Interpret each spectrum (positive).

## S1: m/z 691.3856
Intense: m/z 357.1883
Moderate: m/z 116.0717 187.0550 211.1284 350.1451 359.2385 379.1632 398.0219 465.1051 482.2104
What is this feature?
Ion formula probably C42H51N4O5+. Eluted at 4.9 min.

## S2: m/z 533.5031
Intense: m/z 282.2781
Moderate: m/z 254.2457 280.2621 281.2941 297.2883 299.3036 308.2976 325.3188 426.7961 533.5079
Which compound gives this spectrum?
Candidate ion formulas, none certain: C34H65N2O2+ (46% of fragment height). Eluted at 10.5 min.

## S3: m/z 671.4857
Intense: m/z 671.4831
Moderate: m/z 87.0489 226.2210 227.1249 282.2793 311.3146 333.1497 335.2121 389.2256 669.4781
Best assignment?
Ion formula probably C39H68NaO7+. This spectrum alone may not be enough to confirm it. Some main peaks are unassigned, so the spectrum may be mixed. Eluted at 10.9 min.

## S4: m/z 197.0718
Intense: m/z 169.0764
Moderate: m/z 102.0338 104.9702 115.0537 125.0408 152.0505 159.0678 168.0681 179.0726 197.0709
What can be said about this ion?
Likely formula C12H8N2O ([M+H]+, ion C12H9N2O+). Confidence 0.81. Eluted at 11.7 min.
Peaks: m/z 102.0338 C7H4N+; m/z 115.0537 C9H7+; m/z 152.0505 C11H6N+; m/z 169.0764 C11H9N2+; m/z 197.0709 precursor
Chance of each structure for C12H8N2O [M+H]+: 0.17 2-Hydroxyphenanzine, Oc1ccc2nc3ccccc3nc2c1; 0.08 2-Phenazinol, O=c1ccc2nc3ccccc3[nH]c-2c1; 0.75 not listed

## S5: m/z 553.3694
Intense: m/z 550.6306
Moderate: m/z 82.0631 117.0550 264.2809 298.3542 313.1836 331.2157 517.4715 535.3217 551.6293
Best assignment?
Low-mass fragments fit 117.0550 C5H9O3+. Eluted at 12.8 min.

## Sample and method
Organism listed for the study: Homo sapiens
MS platform: maXis
Preparation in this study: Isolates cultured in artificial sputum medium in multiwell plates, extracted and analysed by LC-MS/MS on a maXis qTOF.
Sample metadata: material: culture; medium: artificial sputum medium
Dataset: CF Strains ASM Media
Tags: Cystic Fibrosis, isolates, pathogen
